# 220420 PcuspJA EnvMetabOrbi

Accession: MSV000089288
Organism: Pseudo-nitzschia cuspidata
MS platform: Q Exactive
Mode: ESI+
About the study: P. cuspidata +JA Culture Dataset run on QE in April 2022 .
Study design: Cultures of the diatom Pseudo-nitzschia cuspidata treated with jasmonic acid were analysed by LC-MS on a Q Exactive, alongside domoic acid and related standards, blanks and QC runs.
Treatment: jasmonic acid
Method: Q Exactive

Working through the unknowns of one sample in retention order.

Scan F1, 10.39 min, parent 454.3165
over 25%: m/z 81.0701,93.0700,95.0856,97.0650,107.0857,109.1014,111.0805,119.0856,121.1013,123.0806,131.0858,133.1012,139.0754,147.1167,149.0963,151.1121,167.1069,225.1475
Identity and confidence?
Best ion formula, uncertain: C25H44NO6+. (p = 0.50).
Assigned peaks: m/z 81.0701 C6H9+ | m/z 93.0700 C7H9+ | m/z 95.0856 C7H11+ | m/z 97.0650 C6H9O+ | m/z 107.0857 C8H11+ | m/z 109.1014 C8H13+ | m/z 111.0805 C7H11O+ | m/z 119.0856 C9H11+ | m/z 131.0858 C10H11+ | m/z 139.0754 C8H11O2+ | m/z 147.1167 C11H15+ | m/z 149.0963 C10H13O+ | m/z 151.1121 C10H15O+ | m/z 167.1069 C10H15O2+

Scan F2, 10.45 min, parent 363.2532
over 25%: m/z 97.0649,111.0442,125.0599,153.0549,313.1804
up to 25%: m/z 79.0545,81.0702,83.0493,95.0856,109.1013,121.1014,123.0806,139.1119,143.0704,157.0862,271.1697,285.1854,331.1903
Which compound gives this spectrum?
C22H35O4+; most likely C22H34O4 as [M+H]+. No structure assigned. (p = 0.71).
Assigned peaks: m/z 79.0545 C6H7+ | m/z 81.0702 C6H9+ | m/z 83.0493 C5H7O+ | m/z 95.0856 C7H11+ | m/z 97.0649 C6H9O+ | m/z 109.1013 C8H13+ | m/z 111.0442 C6H7O2+ | m/z 125.0599 C7H9O2+ | m/z 139.1119 C9H15O+ | m/z 143.0704 C7H11O3+ | m/z 153.0549 C8H9O3+ | m/z 157.0862 C8H13O3+ | m/z 285.1854 C19H25O2+ loss of C3H10O2

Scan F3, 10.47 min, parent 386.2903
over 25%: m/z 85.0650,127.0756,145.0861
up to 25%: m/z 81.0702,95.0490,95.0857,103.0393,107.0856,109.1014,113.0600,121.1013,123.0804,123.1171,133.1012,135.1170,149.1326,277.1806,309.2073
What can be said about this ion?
Best ion formula, uncertain: C21H40NO5+. (p = 0.78).
Assigned peaks: m/z 81.0702 C6H9+ | m/z 85.0650 C5H9O+ | m/z 95.0490 C6H7O+ | m/z 95.0857 C7H11+ | m/z 103.0393 C4H7O3+ | m/z 107.0856 C8H11+ | m/z 109.1014 C8H13+ | m/z 113.0600 C6H9O2+ | m/z 123.1171 C9H15+ | m/z 127.0756 C7H11O2+ | m/z 135.1170 C10H15+ | m/z 145.0861 C7H13O3+ | m/z 149.1326 C11H17+ | m/z 309.2073 C18H29O4+ loss of C3H11NO

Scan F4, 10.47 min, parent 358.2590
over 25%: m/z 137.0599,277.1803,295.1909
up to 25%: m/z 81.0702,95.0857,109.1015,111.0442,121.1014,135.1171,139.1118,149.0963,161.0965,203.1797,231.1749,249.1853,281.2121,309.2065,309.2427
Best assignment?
[M+NH4]+ of C19H32O5; a weak lead is COC(=O)CCCCCCCCCCC1(OC)OC(=O)C(C)=C1C or something close to it. (p = 0.57).
Chance of each structure for C19H32O5 [M+NH4]+: 0.57 COC(=O)CCCCCCCCCCC1(OC)OC(=O)C(C)=C1C | 0.04 COC1(OC)CC(=O)C(CCCCCCCCCCO)=C(C)C1=O | 0.39 none of these
Assigned peaks: m/z 81.0702 C6H9+ | m/z 95.0857 C7H11+ | m/z 109.1015 C8H13+ | m/z 111.0442 C6H7O2+ | m/z 135.1171 C10H15+ | m/z 137.0599 C8H9O2+ | m/z 139.1118 C9H15O+ | m/z 149.0963 C10H13O+ | m/z 161.0965 C11H13O+ | m/z 231.1749 C16H23O+ | m/z 249.1853 C16H25O2+ | m/z 277.1803 C17H25O3+ loss of C2H11NO2 | m/z 281.2121 C17H29O3+ loss of C2H7NO2 | m/z 295.1909 C17H27O4+ loss of C2H9NO | m/z 309.2065 C18H29O4+ loss of CH7NO

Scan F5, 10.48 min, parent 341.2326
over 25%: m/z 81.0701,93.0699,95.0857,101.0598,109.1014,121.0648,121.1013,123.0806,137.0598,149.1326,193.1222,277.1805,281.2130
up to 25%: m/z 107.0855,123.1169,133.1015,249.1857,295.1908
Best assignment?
Best ion formula, uncertain: C19H33O5+. (p = 0.81).
Assigned peaks: m/z 81.0701 C6H9+ | m/z 93.0699 C7H9+ | m/z 95.0857 C7H11+ | m/z 101.0598 C5H9O2+ | m/z 107.0855 C8H11+ | m/z 109.1014 C8H13+ | m/z 121.0648 C8H9O+ | m/z 123.1169 C9H15+ | m/z 137.0598 C8H9O2+ | m/z 149.1326 C11H17+ | m/z 193.1222 C12H17O2+ | m/z 249.1857 C16H25O2+ loss of C3H8O3 | m/z 277.1805 C17H25O3+ loss of C2H8O2 | m/z 295.1908 C17H27O4+ loss of C2H6O

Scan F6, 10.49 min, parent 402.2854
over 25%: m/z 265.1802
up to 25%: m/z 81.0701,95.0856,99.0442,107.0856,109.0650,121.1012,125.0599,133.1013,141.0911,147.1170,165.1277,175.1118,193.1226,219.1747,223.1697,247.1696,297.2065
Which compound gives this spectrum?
C21H40NO6+; most likely C21H36O6 as [M+NH4]+. No structure assigned. Some main peaks are unassigned, so the spectrum may be mixed.

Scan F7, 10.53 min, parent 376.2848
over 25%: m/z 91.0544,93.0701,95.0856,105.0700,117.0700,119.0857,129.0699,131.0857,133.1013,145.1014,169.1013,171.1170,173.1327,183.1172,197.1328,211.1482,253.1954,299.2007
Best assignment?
Ion formula C23H38NO3+; adduct and structure open. (p = 0.99).
Assigned peaks: m/z 91.0544 C7H7+ | m/z 93.0701 C7H9+ | m/z 95.0856 C7H11+ | m/z 105.0700 C8H9+ | m/z 117.0700 C9H9+ | m/z 119.0857 C9H11+ | m/z 129.0699 C10H9+ | m/z 131.0857 C10H11+ | m/z 145.1014 C11H13+ | m/z 169.1013 C13H13+ | m/z 171.1170 C13H15+ | m/z 173.1327 C13H17+ | m/z 183.1172 C14H15+ | m/z 197.1328 C15H17+ | m/z 299.2007 C20H27O2+ loss of C3H11NO

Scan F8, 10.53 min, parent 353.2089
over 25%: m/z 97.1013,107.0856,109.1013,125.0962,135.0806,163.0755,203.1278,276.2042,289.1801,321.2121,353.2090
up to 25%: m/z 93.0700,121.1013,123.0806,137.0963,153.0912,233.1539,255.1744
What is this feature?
Best ion formula, uncertain: C21H30NaO3+. This scan alone may not settle the call. (p = 0.71).
Assigned peaks: m/z 93.0700 C7H9+ | m/z 97.1013 C7H13+ | m/z 107.0856 C8H11+ | m/z 109.1013 C8H13+ | m/z 125.0962 C8H13O+ | m/z 135.0806 C9H11O+ | m/z 137.0963 C9H13O+ | m/z 153.0912 C9H13O2+ | m/z 163.0755 C10H11O2+ | m/z 233.1539 C15H21O2+ | m/z 255.1744 C18H23O+ loss of C3H7NaO2 | m/z 289.1801 C18H25O3+ loss of C3H5Na | m/z 353.2090 precursor

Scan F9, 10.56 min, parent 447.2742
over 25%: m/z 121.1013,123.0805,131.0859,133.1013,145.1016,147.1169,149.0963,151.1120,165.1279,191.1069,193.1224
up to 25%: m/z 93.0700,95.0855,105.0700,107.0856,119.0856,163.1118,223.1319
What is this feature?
C26H39O6+; most likely C26H38O6 as [M+H]+. No structure assigned. (p = 0.75).
Assigned peaks: m/z 93.0700 C7H9+ | m/z 95.0855 C7H11+ | m/z 105.0700 C8H9+ | m/z 107.0856 C8H11+ | m/z 119.0856 C9H11+ | m/z 131.0859 C10H11+ | m/z 145.1016 C11H13+ | m/z 147.1169 C11H15+ | m/z 149.0963 C10H13O+ | m/z 151.1120 C10H15O+ | m/z 163.1118 C11H15O+ | m/z 165.1279 C11H17O+ | m/z 191.1069 C12H15O2+ | m/z 193.1224 C12H17O2+

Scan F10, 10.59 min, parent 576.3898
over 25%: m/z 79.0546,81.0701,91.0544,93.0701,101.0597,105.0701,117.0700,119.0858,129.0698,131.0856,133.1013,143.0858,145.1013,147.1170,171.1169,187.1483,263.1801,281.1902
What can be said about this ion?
C33H54NO7+; most likely C33H50O7 as [M+NH4]+. No structure assigned. (p = 0.83).
Assigned peaks: m/z 79.0546 C6H7+ | m/z 81.0701 C6H9+ | m/z 91.0544 C7H7+ | m/z 93.0701 C7H9+ | m/z 101.0597 C5H9O2+ | m/z 105.0701 C8H9+ | m/z 117.0700 C9H9+ | m/z 119.0858 C9H11+ | m/z 129.0698 C10H9+ | m/z 131.0856 C10H11+ | m/z 143.0858 C11H11+ | m/z 145.1013 C11H13+ | m/z 147.1170 C11H15+ | m/z 171.1169 C13H15+ | m/z 187.1483 C14H19+ | m/z 263.1801 C20H23+ | m/z 281.1902 C20H25O+

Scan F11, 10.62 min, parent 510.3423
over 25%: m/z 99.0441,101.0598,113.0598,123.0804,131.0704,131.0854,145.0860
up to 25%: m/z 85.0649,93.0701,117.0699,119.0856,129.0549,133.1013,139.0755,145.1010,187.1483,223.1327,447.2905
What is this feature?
C28H48NO7+; most likely C28H44O7 as [M+NH4]+. No structure assigned. (p = 0.85).
Assigned peaks: m/z 85.0649 C5H9O+ | m/z 93.0701 C7H9+ | m/z 99.0441 C5H7O2+ | m/z 101.0598 C5H9O2+ | m/z 113.0598 C6H9O2+ | m/z 117.0699 C9H9+ | m/z 119.0856 C9H11+ | m/z 129.0549 C6H9O3+ | m/z 131.0704 C6H11O3+ | m/z 131.0854 C10H11+ | m/z 139.0755 C8H11O2+ | m/z 145.0860 C7H13O3+ | m/z 145.1010 C11H13+ | m/z 187.1483 C14H19+ | m/z 223.1327 C13H19O3+

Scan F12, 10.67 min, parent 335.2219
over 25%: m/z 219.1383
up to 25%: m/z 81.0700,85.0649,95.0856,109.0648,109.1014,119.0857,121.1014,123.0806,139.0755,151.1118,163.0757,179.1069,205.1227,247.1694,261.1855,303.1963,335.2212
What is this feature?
C20H31O4+; most likely C20H30O4 as [M+H]+. No structure assigned. (p = 0.83).
Assigned peaks: m/z 139.0755 C8H11O2+ | m/z 179.1069 C11H15O2+ | m/z 205.1227 C13H17O2+ | m/z 219.1383 C14H19O2+ | m/z 247.1694 C16H23O2+ loss of C4H8O2 | m/z 303.1963 C19H27O3+ loss of CH4O | m/z 335.2212 precursor

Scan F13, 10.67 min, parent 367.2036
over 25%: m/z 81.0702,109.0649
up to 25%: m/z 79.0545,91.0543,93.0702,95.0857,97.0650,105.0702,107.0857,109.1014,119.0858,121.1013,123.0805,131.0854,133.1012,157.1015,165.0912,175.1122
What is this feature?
Fragments with one fitting formula: 165.0912 C10H13O2+, 157.1015 C12H13+, 131.0854 C10H11+, 119.0858 C9H11+, 109.1014 C8H13+, 109.0649 C7H9O+, 107.0857 C8H11+, 105.0702 C8H9+, 97.0650 C6H9O+, 95.0857 C7H11+, 93.0702 C7H9+, 91.0543 C7H7+, 81.0702 C6H9+, 79.0545 C6H7+. Candidate ion formulas, none certain: C20H32O4P+ (97% of fragment height).

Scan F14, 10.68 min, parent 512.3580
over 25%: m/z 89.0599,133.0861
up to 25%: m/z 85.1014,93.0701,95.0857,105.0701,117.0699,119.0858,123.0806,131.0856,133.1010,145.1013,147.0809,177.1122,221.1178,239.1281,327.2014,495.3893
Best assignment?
Best ion formula, uncertain: C28H50NO7+. This ion alone may not settle the call. (p = 0.62).
Assigned peaks: m/z 85.1014 C6H13+ | m/z 93.0701 C7H9+ | m/z 95.0857 C7H11+ | m/z 105.0701 C8H9+ | m/z 117.0699 C9H9+ | m/z 119.0858 C9H11+ | m/z 131.0856 C10H11+ | m/z 145.1013 C11H13+ | m/z 147.0809 C10H11O+ | m/z 221.1178 C13H17O3+ | m/z 239.1281 C13H19O4+

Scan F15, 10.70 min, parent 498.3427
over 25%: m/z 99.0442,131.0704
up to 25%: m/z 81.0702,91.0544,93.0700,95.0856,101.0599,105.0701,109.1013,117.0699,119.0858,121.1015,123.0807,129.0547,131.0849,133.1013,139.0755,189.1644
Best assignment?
C27H48NO7+; most likely C27H44O7 as [M+NH4]+. No structure assigned. (p = 0.72).
Assigned peaks: m/z 81.0702 C6H9+ | m/z 91.0544 C7H7+ | m/z 93.0700 C7H9+ | m/z 95.0856 C7H11+ | m/z 99.0442 C5H7O2+ | m/z 101.0599 C5H9O2+ | m/z 105.0701 C8H9+ | m/z 109.1013 C8H13+ | m/z 117.0699 C9H9+ | m/z 119.0858 C9H11+ | m/z 129.0547 C6H9O3+ | m/z 131.0704 C6H11O3+ | m/z 131.0849 C10H11+ | m/z 139.0755 C8H11O2+ | m/z 189.1644 C14H21+

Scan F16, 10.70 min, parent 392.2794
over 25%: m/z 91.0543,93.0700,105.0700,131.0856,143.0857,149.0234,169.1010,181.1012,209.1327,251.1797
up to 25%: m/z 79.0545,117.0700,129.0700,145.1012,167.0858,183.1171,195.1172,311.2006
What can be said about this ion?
C23H38NO4+; most likely C23H34O4 as [M+NH4]+. No structure assigned. (p = 0.91).
Assigned peaks: m/z 79.0545 C6H7+ | m/z 91.0543 C7H7+ | m/z 93.0700 C7H9+ | m/z 105.0700 C8H9+ | m/z 117.0700 C9H9+ | m/z 129.0700 C10H9+ | m/z 131.0856 C10H11+ | m/z 143.0857 C11H11+ | m/z 145.1012 C11H13+ | m/z 149.0234 C8H5O3+ | m/z 167.0858 C13H11+ | m/z 169.1010 C13H13+ | m/z 181.1012 C14H13+ | m/z 183.1171 C14H15+ | m/z 195.1172 C15H15+ | m/z 209.1327 C16H17+ | m/z 311.2006 C21H27O2+ loss of C2H11NO2

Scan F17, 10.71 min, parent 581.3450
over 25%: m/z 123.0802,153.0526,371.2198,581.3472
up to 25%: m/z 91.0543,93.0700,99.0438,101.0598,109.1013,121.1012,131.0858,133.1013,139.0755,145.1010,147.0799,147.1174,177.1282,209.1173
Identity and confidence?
C33H50NaO7+; most likely C33H50O7 as [M+Na]+. No structure assigned. This ion alone may not settle the call. (p = 0.77).
Assigned peaks: m/z 91.0543 C7H7+ | m/z 93.0700 C7H9+ | m/z 99.0438 C5H7O2+ | m/z 101.0598 C5H9O2+ | m/z 109.1013 C8H13+ | m/z 131.0858 C10H11+ | m/z 139.0755 C8H11O2+ | m/z 145.1010 C11H13+ | m/z 147.0799 C10H11O+ | m/z 147.1174 C11H15+ | m/z 153.0526 C6H10NaO3+ | m/z 177.1282 C12H17O+ | m/z 209.1173 C12H17O3+ | m/z 371.2198 C21H32NaO4+ | m/z 581.3472 precursor

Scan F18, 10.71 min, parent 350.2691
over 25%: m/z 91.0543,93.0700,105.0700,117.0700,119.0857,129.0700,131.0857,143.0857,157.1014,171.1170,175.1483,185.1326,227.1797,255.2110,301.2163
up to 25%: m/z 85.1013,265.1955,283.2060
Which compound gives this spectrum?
C21H36NO3+; most likely C21H32O3 as [M+NH4]+. No structure assigned. (p = 0.85).
Assigned peaks: m/z 85.1013 C6H13+ | m/z 91.0543 C7H7+ | m/z 93.0700 C7H9+ | m/z 105.0700 C8H9+ | m/z 117.0700 C9H9+ | m/z 119.0857 C9H11+ | m/z 129.0700 C10H9+ | m/z 131.0857 C10H11+ | m/z 143.0857 C11H11+ | m/z 157.1014 C12H13+ | m/z 171.1170 C13H15+ | m/z 175.1483 C13H19+ | m/z 185.1326 C14H17+ | m/z 255.2110 C19H27+ loss of C2H9NO3 | m/z 265.1955 C20H25+ loss of CH11NO3 | m/z 283.2060 C20H27O+ loss of CH9NO2 | m/z 301.2163 C20H29O2+ loss of CH7NO

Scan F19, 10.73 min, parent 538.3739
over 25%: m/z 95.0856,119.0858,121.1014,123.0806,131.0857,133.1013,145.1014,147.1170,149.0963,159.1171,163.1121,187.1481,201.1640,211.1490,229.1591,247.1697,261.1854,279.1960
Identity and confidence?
Best ion formula, uncertain: C30H52NO7+. (p = 0.81).
Assigned peaks: m/z 95.0856 C7H11+ | m/z 119.0858 C9H11+ | m/z 131.0857 C10H11+ | m/z 145.1014 C11H13+ | m/z 147.1170 C11H15+ | m/z 149.0963 C10H13O+ | m/z 159.1171 C12H15+ | m/z 163.1121 C11H15O+ | m/z 187.1481 C14H19+ | m/z 201.1640 C15H21+ | m/z 211.1490 C16H19+ | m/z 229.1591 C16H21O+ | m/z 247.1697 C16H23O2+ | m/z 261.1854 C17H25O2+ | m/z 279.1960 C17H27O3+

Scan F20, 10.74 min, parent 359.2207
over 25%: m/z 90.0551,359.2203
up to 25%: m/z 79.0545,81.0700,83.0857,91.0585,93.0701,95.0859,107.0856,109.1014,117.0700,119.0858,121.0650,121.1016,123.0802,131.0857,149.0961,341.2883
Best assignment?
Best ion formula, uncertain: C20H32NaO4+. Some main peaks are unassigned, so the spectrum may be mixed.

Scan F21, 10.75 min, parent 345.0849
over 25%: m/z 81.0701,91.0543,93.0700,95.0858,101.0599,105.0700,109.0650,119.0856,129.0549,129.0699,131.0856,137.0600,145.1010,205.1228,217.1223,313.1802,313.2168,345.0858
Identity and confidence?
Fragments with one fitting formula: 137.0600 C8H9O2+, 131.0856 C10H11+, 129.0699 C10H9+, 129.0549 C6H9O3+, 119.0856 C9H11+, 109.0650 C7H9O+, 105.0700 C8H9+, 101.0599 C5H9O2+, 95.0858 C7H11+, 93.0700 C7H9+, 91.0543 C7H7+, 81.0701 C6H9+. Often a marker: 91.0543 (benzyl or tropylium); isomers are possible.

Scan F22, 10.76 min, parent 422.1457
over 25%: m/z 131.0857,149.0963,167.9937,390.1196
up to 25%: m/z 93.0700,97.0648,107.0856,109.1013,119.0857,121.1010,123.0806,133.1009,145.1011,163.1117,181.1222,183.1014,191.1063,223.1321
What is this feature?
Best ion formula, uncertain: C21H28NO4S2+. (p = 0.53).
Assigned peaks: m/z 93.0700 C7H9+ | m/z 97.0648 C6H9O+ | m/z 107.0856 C8H11+ | m/z 109.1013 C8H13+ | m/z 119.0857 C9H11+ | m/z 131.0857 C10H11+ | m/z 145.1011 C11H13+ | m/z 149.0963 C10H13O+ | m/z 163.1117 C11H15O+ | m/z 167.9937 C7H6NS2+ | m/z 181.1222 C11H17O2+ | m/z 183.1014 C10H15O3+ | m/z 191.1063 C12H15O2+ | m/z 390.1196 C20H24NO3S2+ loss of CH4O

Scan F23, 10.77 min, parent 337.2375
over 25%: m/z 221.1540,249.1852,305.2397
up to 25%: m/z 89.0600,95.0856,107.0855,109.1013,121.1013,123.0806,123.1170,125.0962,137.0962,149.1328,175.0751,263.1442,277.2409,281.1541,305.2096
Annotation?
C20H33O4+; most likely C20H32O4 as [M+H]+. No structure assigned. (p = 0.89).
Assigned peaks: m/z 95.0856 C7H11+ | m/z 107.0855 C8H11+ | m/z 109.1013 C8H13+ | m/z 123.1170 C9H15+ | m/z 125.0962 C8H13O+ | m/z 137.0962 C9H13O+ | m/z 149.1328 C11H17+ | m/z 175.0751 C11H11O2+ | m/z 221.1540 C14H21O2+ | m/z 249.1852 C16H25O2+ loss of C4H8O2

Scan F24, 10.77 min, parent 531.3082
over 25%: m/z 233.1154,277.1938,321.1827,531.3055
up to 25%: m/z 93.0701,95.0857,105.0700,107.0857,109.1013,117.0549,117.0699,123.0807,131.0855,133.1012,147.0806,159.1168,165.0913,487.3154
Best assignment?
Best ion formula, uncertain: C32H44NaO5+. This ion alone may not settle the call. (p = 0.71).
Assigned peaks: m/z 93.0701 C7H9+ | m/z 95.0857 C7H11+ | m/z 105.0700 C8H9+ | m/z 107.0857 C8H11+ | m/z 109.1013 C8H13+ | m/z 117.0549 C5H9O3+ | m/z 117.0699 C9H9+ | m/z 131.0855 C10H11+ | m/z 147.0806 C10H11O+ | m/z 159.1168 C12H15+ | m/z 165.0913 C10H13O2+ | m/z 233.1154 C12H18NaO3+ | m/z 321.1827 C20H26NaO2+ | m/z 531.3055 precursor

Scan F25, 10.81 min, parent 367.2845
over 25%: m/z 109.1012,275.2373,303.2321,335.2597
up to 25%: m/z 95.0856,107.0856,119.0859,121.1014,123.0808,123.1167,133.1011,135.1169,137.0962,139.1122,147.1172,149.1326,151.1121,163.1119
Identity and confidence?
C22H39O4+; most likely C22H38O4 as [M+H]+. No structure assigned. (p = 0.89).
Assigned peaks: m/z 95.0856 C7H11+ | m/z 107.0856 C8H11+ | m/z 109.1012 C8H13+ | m/z 119.0859 C9H11+ | m/z 123.1167 C9H15+ | m/z 135.1169 C10H15+ | m/z 137.0962 C9H13O+ | m/z 139.1122 C9H15O+ | m/z 147.1172 C11H15+ | m/z 149.1326 C11H17+ | m/z 151.1121 C10H15O+ | m/z 163.1119 C11H15O+ | m/z 275.2373 C19H31O+ loss of C3H8O3 | m/z 303.2321 C20H31O2+ loss of C2H8O2
